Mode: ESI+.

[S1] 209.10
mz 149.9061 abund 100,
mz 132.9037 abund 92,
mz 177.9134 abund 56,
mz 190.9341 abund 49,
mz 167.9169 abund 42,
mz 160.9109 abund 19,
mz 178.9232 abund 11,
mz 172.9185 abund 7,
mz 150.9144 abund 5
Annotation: Reads as inorganic or metal-containing ion. (p = 0.80). tR 5 s.

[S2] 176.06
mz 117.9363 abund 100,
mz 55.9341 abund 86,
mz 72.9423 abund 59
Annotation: Reads as inorganic or metal-containing ion. A better scan would help confirm this. (p = 0.78). tR 5 s.

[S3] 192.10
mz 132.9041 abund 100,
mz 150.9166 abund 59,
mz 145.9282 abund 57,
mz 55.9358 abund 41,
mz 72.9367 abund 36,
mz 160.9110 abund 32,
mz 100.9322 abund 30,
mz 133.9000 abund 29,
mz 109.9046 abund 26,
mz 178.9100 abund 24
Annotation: Reads as inorganic or metal-containing ion. (p = 0.80). tR 6 s.

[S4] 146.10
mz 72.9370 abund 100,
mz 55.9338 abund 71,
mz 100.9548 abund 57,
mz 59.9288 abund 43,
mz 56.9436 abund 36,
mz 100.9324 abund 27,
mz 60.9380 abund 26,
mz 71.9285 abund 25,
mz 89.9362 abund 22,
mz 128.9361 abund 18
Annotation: Reads as inorganic or metal-containing ion. (p = 0.80). tR 6 s.

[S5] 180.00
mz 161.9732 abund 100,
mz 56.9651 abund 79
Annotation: Reads as inorganic or metal-containing ion. A better scan would help confirm this. (p = 0.78). tR 7 s.

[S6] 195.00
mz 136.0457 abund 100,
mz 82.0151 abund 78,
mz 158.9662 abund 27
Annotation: Reads as inorganic or metal-containing ion. A better scan would help confirm this. (p = 0.78). tR 7 s.

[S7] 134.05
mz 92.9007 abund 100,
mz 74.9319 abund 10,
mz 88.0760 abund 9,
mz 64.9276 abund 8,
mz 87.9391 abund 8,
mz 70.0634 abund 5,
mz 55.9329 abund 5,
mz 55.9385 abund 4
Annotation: Reads as inorganic or metal-containing ion. (p = 0.80). tR 8 s.

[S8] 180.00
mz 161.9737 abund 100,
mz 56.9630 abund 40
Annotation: Reads as inorganic or metal-containing ion. A better scan would help confirm this. (p = 0.78). tR 9 s.

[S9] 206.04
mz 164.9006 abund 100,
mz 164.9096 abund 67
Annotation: Reads as inorganic or metal-containing ion. A better scan would help confirm this. (p = 0.78). tR 10 s.

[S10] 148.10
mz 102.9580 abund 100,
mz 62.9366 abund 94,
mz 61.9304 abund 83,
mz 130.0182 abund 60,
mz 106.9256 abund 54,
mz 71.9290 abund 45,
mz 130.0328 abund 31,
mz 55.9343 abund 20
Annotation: Reads as inorganic or metal-containing ion. (p = 0.80). tR 10 s.

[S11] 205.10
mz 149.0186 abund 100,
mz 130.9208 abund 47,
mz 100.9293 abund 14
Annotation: Reads as inorganic or metal-containing ion. A better scan would help confirm this. (p = 0.78). tR 11 s.

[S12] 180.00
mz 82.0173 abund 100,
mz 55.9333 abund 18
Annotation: Reads as inorganic or metal-containing ion. A better scan would help confirm this. (p = 0.78). tR 11 s.

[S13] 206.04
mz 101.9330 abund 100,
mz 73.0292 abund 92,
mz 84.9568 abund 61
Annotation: Reads as inorganic or metal-containing ion. A better scan would help confirm this. (p = 0.78). tR 13 s.

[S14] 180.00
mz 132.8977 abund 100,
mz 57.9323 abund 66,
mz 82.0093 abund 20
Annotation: Reads as inorganic or metal-containing ion. A better scan would help confirm this. (p = 0.78). tR 14 s.

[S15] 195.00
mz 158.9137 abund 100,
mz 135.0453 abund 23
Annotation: Reads as inorganic or metal-containing ion. A better scan would help confirm this. (p = 0.78). tR 14 s.

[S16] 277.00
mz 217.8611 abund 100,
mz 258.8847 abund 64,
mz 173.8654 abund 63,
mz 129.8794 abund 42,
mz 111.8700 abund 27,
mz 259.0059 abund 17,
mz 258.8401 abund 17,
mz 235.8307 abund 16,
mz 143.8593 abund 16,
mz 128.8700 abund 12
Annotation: Reads as inorganic or metal-containing ion. (p = 0.80). tR 16 s.

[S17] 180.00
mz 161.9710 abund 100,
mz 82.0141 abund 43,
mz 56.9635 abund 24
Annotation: Reads as inorganic or metal-containing ion. A better scan would help confirm this. (p = 0.78). tR 16 s.

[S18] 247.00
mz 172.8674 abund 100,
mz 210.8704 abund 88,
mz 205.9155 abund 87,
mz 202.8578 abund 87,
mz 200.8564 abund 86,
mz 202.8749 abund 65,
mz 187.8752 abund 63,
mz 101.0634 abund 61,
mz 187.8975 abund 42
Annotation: Reads as inorganic or metal-containing ion. A better scan would help confirm this. (p = 0.78). tR 17 s.

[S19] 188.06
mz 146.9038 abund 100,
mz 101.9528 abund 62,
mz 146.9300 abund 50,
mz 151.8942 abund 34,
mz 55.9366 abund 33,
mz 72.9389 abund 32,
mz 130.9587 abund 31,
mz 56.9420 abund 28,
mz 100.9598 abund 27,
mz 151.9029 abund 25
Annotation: Reads as inorganic or metal-containing ion. A better scan would help confirm this. (p = 0.78). tR 17 s.

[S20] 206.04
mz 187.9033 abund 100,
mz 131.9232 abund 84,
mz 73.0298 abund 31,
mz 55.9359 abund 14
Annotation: Reads as inorganic or metal-containing ion. A better scan would help confirm this. (p = 0.78). tR 17 s.

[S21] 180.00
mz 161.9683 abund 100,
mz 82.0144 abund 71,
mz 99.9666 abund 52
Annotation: Reads as inorganic or metal-containing ion. A better scan would help confirm this. (p = 0.78). tR 19 s.

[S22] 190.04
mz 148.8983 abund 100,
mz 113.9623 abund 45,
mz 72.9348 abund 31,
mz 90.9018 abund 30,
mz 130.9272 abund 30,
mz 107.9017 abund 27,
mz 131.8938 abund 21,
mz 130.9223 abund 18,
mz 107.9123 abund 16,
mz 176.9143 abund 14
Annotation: Reads as inorganic or metal-containing ion. A better scan would help confirm this. (p = 0.78). tR 22 s.

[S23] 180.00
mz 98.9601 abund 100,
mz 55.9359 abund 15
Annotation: Reads as inorganic or metal-containing ion. A better scan would help confirm this. (p = 0.78). tR 23 s.

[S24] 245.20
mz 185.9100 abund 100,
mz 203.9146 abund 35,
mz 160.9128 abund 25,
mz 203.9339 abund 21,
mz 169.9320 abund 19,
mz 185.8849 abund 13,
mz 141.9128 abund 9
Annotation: Reads as inorganic or metal-containing ion. A better scan would help confirm this. (p = 0.78). tR 24 s.

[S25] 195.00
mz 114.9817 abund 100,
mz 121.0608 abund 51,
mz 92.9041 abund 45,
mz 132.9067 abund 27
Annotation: Reads as inorganic or metal-containing ion. A better scan would help confirm this. (p = 0.78). tR 26 s.

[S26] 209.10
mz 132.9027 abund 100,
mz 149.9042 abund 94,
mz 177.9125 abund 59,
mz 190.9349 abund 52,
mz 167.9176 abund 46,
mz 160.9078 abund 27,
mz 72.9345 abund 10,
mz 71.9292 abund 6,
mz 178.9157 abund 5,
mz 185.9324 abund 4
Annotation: Reads as inorganic or metal-containing ion. (p = 0.80). tR 26 s.

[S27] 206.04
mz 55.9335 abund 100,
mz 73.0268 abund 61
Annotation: Reads as inorganic or metal-containing ion. A better scan would help confirm this. (p = 0.78). tR 27 s.

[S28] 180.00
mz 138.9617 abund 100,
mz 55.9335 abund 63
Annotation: Reads as inorganic or metal-containing ion. A better scan would help confirm this. (p = 0.78). tR 28 s.

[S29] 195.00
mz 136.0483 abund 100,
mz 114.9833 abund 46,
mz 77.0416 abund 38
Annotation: Reads as inorganic or metal-containing ion. A better scan would help confirm this. (p = 0.78). tR 31 s.

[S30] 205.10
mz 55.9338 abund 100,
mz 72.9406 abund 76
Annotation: Reads as inorganic or metal-containing ion. A better scan would help confirm this. (p = 0.78). tR 33 s.

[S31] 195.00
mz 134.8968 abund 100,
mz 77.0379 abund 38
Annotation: Reads as inorganic or metal-containing ion. A better scan would help confirm this. (p = 0.78). tR 35 s.

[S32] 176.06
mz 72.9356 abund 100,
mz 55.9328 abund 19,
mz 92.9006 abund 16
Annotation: Reads as inorganic or metal-containing ion. A better scan would help confirm this. (p = 0.78). tR 36 s.

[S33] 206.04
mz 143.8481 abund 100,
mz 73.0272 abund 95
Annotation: Reads as inorganic or metal-containing ion. A better scan would help confirm this. (p = 0.78). tR 36 s.

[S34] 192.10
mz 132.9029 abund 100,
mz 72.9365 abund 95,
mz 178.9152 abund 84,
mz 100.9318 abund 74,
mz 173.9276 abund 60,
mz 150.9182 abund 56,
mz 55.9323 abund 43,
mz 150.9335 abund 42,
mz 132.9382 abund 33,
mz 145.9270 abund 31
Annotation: Reads as inorganic or metal-containing ion. (p = 0.80). tR 37 s.

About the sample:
Acquired on: ABI Sciex 5600 TripleTOF
Study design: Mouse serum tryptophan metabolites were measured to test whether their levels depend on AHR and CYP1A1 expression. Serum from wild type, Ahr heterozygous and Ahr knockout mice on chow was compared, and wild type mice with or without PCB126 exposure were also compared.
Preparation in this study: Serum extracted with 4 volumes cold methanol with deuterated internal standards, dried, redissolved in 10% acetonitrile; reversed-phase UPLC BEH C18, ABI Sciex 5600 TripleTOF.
Run type: standard
Sample: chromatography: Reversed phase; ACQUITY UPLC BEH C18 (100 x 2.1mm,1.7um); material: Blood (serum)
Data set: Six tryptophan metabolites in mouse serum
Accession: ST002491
